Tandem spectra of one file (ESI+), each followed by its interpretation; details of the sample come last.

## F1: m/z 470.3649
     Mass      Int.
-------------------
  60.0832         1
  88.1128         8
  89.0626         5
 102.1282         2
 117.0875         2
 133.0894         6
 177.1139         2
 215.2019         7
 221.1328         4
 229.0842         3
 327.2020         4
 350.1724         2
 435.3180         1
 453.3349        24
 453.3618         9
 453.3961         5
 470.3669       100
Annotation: Low-mass fragments fit 102.1282 C6H16N+, 88.1128 C5H14N+. Eluted at 55 s.

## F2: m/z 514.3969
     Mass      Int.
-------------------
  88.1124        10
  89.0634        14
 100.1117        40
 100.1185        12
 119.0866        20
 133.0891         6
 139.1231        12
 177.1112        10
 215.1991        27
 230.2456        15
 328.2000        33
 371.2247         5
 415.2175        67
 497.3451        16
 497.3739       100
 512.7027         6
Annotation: Mass differences fit NH3 to 497.3739. Low-mass fragments fit 139.1231 C8H15N2+, 119.0866 C9H11+, 100.1117 C6H14N+, 88.1124 C5H14N+. Eluted at 56 s.

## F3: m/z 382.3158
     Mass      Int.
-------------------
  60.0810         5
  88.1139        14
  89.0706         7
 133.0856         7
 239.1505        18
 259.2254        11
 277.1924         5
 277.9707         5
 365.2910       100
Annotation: Candidate ion formulas, none certain: C20H40N5O2+, score 0.40. Mass differences fit NH3 to 365.2910. Low-mass fragments fit 89.0706 C3H9N2O+. Eluted at 58 s.

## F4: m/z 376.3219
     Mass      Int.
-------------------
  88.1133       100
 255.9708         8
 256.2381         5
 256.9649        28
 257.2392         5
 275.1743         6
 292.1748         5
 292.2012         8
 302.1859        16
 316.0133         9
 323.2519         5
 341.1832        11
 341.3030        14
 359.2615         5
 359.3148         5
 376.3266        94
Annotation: Best ion formula, uncertain: C24H42NO2+. Eluted at 81 s.

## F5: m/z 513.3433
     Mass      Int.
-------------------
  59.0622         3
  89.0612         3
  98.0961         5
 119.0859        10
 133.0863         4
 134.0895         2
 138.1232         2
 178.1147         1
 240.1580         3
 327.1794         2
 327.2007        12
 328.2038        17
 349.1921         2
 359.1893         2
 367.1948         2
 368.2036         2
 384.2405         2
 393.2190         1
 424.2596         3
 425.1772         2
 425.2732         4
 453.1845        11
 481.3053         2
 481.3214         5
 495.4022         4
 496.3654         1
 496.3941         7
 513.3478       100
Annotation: Low-mass fragments fit 119.0859 C9H11+, 98.0961 C6H12N+. Eluted at 87 s.

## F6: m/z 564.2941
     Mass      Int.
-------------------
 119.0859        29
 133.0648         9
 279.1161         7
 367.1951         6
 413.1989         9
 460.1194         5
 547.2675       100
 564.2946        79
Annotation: Best ion formula, uncertain: C33H42NO7+. (p = 0.57). Eluted at 92 s.
Annotated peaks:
119.0859 = C9H11+
133.0648 = C9H9O+
279.1161 = C22H15+
547.2675 = C33H39O7+ (loss of NH3)
564.2946 = C33H42NO7+ precursor

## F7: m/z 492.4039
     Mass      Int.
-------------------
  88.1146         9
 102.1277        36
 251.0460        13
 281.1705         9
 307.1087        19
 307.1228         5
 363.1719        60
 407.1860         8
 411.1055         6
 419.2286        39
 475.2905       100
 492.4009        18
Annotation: Best ion formula, uncertain: C30H54NO4+. The call may need more than this one scan. Much of the strong signal is not assigned to this ion. Eluted at 95 s.

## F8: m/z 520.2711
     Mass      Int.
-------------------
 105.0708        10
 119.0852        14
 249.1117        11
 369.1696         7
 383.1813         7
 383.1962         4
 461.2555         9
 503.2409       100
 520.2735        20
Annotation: Best ion formula, uncertain: C31H38NO6+. (p = 0.58). Eluted at 97 s.
Annotated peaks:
105.0708 = C8H9+
119.0852 = C9H11+
249.1117 = C14H17O4+
369.1696 = C22H25O5+
503.2409 = C31H35O6+ (loss of NH3)
520.2735 = C31H38NO6+ precursor

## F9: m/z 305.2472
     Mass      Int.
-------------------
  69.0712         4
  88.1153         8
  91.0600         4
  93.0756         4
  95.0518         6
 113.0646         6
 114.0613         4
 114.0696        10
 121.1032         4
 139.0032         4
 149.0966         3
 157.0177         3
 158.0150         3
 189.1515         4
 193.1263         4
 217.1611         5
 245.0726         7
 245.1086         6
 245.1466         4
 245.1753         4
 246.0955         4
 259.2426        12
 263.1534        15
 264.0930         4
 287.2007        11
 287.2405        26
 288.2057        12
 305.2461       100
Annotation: Composition C20H33O2+; not identified further. Eluted at 103 s.

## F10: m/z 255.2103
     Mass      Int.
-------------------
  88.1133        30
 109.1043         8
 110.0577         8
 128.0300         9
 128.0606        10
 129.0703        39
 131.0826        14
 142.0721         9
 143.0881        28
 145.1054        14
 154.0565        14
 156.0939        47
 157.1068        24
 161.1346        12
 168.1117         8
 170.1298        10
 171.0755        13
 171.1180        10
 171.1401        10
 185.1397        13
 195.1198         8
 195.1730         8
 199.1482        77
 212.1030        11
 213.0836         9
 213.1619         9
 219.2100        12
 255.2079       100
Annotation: Mass differences fit C4H8 to 199.1482. Low-mass fragments fit 171.1180 C13H15+, 129.0703 C10H9+. Eluted at 113 s.

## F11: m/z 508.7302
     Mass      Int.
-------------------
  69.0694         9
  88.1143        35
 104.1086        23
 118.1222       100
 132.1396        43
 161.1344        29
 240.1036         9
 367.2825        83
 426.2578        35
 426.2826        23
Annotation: Low-mass fragments fit 132.1396 C7H18NO+, 118.1222 C6H16NO+, 69.0694 C5H9+. Eluted at 122 s.

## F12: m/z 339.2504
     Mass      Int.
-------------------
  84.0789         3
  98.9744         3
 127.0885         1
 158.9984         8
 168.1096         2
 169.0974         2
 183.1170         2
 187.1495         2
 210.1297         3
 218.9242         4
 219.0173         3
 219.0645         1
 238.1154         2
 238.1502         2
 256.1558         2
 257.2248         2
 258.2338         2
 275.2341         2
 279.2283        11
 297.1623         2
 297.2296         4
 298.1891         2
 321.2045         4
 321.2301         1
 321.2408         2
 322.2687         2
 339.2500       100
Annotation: Mass differences fit H2O to 321.2408, CH2O2 + H2O to 275.2341. Eluted at 132 s.

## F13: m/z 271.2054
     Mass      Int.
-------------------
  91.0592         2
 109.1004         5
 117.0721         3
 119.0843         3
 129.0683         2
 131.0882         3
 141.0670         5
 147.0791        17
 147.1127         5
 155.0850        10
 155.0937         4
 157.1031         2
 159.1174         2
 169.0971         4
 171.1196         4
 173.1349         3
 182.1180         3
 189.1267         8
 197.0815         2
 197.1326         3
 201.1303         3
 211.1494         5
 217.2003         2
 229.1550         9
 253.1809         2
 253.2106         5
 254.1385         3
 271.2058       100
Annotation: Best ion formula, uncertain: C19H27O+. The call may need more than this one scan. Eluted at 134 s.

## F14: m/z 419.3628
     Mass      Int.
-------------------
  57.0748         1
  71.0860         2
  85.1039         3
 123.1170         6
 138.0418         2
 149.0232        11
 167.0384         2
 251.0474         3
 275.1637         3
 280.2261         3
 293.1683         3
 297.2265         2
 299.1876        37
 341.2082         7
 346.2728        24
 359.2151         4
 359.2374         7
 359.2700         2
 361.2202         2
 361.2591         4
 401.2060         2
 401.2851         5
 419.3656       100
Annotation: Low-mass fragments fit 123.1170 C9H15+, 71.0860 C5H11+. Eluted at 135 s.

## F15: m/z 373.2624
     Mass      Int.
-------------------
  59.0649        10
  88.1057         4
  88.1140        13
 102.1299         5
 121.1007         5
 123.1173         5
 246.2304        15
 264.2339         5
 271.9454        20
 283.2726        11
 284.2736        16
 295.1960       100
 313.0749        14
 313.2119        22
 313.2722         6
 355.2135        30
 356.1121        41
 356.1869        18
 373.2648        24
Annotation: Low-mass fragments fit 123.1173 C9H15+, 121.1007 C9H13+. Eluted at 137 s.

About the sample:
Sample origin: Mus musculus
Sample metadata: material: retina; health: diabetic; genotype: db/db; enos background: +/+
Study: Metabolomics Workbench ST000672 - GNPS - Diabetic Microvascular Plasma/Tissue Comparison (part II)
